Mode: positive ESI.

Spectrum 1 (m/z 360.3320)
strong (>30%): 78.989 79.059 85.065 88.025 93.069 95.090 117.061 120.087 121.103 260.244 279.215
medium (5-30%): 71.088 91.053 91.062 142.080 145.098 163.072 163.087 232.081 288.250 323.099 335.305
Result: Low-mass fragments fit 145.098 C6H13N2O2+. No formula scored well. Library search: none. Observed at 11.0 min.

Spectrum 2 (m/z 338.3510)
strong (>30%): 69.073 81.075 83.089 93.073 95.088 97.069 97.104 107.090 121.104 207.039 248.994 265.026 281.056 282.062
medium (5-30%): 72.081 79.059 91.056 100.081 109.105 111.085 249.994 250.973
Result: Low-mass fragments fit 72.081 C4H10N+. No formula scored well. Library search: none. Observed at 11.1 min.

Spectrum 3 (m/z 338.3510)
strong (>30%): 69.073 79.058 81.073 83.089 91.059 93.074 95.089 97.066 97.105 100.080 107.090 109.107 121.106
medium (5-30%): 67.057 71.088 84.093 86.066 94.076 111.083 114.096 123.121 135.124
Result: Low-mass fragments fit 97.066 C6H9O+. No formula scored well. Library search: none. Observed at 11.0 min.

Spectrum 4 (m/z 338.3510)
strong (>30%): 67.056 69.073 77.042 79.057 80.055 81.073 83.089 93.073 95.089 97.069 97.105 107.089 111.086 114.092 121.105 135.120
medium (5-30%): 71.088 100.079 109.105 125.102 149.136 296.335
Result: Low-mass fragments fit 114.092 C6H12NO+. No formula scored well. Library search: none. Observed at 11.0 min.

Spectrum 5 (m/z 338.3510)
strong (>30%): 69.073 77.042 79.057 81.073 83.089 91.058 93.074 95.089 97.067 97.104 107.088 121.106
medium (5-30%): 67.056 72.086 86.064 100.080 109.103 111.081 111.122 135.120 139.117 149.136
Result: Low-mass fragments fit 111.081 C7H11O+, 109.103 C8H13+. No formula scored well. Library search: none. Observed at 11.0 min.

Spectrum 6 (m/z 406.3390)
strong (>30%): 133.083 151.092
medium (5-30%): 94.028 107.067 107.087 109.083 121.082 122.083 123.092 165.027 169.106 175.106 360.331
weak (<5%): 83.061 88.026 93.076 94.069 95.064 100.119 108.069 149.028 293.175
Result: Low-mass fragments fit 123.092 C7H11N2+, 107.087 C8H11+. No formula scored well. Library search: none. Observed at 10.8 min.

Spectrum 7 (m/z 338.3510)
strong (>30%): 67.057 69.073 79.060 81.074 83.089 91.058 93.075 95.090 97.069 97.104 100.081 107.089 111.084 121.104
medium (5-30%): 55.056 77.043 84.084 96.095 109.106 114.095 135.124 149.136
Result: No formula scored well. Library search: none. Observed at 11.0 min.

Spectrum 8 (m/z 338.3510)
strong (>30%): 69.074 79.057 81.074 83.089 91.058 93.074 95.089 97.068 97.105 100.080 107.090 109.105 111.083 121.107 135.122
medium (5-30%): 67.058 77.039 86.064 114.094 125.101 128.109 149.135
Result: Low-mass fragments fit 77.039 C6H5+. No formula scored well. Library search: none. Observed at 11.0 min.

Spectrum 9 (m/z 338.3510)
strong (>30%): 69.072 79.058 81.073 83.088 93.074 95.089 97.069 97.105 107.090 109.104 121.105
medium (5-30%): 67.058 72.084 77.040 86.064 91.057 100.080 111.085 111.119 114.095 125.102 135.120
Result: No formula scored well. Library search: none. Observed at 10.9 min.

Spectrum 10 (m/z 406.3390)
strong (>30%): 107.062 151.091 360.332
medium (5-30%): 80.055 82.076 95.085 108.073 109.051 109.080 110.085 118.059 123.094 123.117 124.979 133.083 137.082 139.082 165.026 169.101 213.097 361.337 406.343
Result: Neutral losses: CH2O2 to 360.332. Low-mass fragments fit 123.117 C9H15+, 107.062 C6H7N2+. No formula scored well. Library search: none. Observed at 10.8 min.

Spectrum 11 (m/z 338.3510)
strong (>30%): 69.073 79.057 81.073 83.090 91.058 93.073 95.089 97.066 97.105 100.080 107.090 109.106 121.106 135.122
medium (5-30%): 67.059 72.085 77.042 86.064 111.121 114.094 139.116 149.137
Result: Low-mass fragments fit 97.066 C6H9O+. No formula scored well. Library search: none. Observed at 10.9 min.

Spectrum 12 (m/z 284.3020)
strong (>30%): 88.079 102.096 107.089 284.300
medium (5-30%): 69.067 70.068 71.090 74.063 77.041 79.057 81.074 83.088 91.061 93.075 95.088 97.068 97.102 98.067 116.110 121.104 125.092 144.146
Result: No formula scored well. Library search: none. Observed at 11.1 min.

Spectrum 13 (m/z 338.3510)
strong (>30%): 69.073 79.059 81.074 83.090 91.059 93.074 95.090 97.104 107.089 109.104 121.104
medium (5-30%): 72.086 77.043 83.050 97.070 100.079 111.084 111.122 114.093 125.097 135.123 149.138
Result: Low-mass fragments fit 125.097 C8H13O+, 83.050 C5H7O+. No formula scored well. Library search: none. Observed at 10.9 min.

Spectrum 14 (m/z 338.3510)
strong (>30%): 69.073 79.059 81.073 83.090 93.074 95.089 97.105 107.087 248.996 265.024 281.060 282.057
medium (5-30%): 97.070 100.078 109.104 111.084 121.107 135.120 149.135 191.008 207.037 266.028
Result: Low-mass fragments fit 107.087 C8H11+. No formula scored well. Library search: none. Observed at 11.1 min.

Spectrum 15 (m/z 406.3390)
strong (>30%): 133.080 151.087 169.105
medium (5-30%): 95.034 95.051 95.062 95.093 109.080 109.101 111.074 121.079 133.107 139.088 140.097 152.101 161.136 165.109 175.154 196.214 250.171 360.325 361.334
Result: Low-mass fragments fit 109.101 C8H13+, 95.051 C6H7O+. No formula scored well. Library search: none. Observed at 11.1 min.

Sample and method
Organism: Burkholderia glumae
Acquired on: Xevo G2 Q-Tof
Preparation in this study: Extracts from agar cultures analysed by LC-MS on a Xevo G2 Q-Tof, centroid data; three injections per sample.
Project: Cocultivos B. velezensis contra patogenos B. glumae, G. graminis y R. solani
